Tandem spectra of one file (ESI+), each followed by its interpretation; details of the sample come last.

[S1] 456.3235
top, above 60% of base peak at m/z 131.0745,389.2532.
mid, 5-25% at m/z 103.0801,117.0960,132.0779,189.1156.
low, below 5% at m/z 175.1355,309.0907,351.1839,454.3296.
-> Ion formula probably C21H46NO9+. This scan alone may not settle the call. (p = 0.60). Retention 4.9 min.
Peak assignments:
389.2532: C20H37O7+ (CH9NO2 lost)

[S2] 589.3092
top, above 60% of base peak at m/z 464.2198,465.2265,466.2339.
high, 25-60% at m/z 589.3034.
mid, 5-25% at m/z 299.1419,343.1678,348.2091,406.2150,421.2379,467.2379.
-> Ion C33H41N4O6+, likely [M+H]+ of C33H40N4O6; structure open. Class: Tetrapyrroles and derivatives. (p = 0.87). Retention 4.9 min.
Peak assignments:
299.1419: C17H19N2O3+
343.1678: C19H23N2O4+
348.2091: C22H26N3O+
406.2150: C24H28N3O3+
464.2198: C26H30N3O5+
465.2265: C28H33O6+
466.2339: C26H32N3O5+
589.3034: C33H41N4O6+ (precursor)
Chance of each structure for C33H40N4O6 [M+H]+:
CC=C1C(=CC2=NC(=Cc3[nH]c(CC4NC(=O)C(CC)=C4C)c(C)c3CCC(=O)O)C(CCC(=O)O)=C2C)NC(=O)C1C (in silico): 13%
not listed: 87%

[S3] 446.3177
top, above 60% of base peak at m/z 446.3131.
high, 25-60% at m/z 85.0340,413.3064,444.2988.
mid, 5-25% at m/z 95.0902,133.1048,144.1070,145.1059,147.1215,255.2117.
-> Ion formula probably C23H44NO7+. This scan alone may not settle the call. Much of the strong signal is not assigned to this ion. Retention 4.9 min.

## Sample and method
Species: Mus musculus
Mass spectrometer: impact
Preparation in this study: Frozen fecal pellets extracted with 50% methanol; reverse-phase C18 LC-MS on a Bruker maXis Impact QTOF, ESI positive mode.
Latitude and longitude as deposited: 32.84 N, 117.26 W
Health: Chagas disease (infected)
Extract: 50% methanol
Material: feces
Time: day 0 post-infection
Treatment: Trypanosoma cruzi infection (CL+Luc)
Method: LC-MS C18 positive ESI, maXis Impact
Infection phase: pre
Repository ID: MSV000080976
